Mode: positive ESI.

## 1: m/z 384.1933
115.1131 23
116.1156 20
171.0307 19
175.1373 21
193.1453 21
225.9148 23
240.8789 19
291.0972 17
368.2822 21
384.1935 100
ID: Composition C24H27NNaO2+; not identified further. Another ion of the same compound would help confirm this. Some main peaks are unassigned, so the spectrum may be mixed. Eluted at 450 s.

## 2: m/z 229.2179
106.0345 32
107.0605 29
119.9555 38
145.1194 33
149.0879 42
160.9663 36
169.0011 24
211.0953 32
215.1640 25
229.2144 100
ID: Ion formula probably C14H29O2+. A better scan would help confirm this. Some main peaks are unassigned, so the spectrum may be mixed. Eluted at 429 s.

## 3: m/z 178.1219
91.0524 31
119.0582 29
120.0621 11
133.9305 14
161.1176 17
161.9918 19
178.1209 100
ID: Ion formula probably C11H16NO+. A better scan would help confirm this. Eluted at 429 s.

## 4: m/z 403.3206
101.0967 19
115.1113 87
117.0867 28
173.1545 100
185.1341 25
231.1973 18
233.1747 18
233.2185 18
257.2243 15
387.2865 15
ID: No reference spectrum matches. Tentative formulas, best first: C26H43O3+ (score 0.65, explains 47%). Small ions: 173.1545 C10H21O2+. Eluted at 459 s.

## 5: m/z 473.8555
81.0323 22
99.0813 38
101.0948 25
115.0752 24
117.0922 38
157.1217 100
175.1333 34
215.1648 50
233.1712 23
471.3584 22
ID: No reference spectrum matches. Formula: undetermined. Small ions: 117.0922 C6H13O2+, 99.0813 C6H11O+. Eluted at 465 s.

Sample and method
Source: Homo sapiens
Mass spectrometer: maXis
Clinical group: healthy
Method: C18 positive ESI, maXis Q-TOF
Treatment: common beauty products applied
Time: week 5
Material: skin swab, Armpit
Study: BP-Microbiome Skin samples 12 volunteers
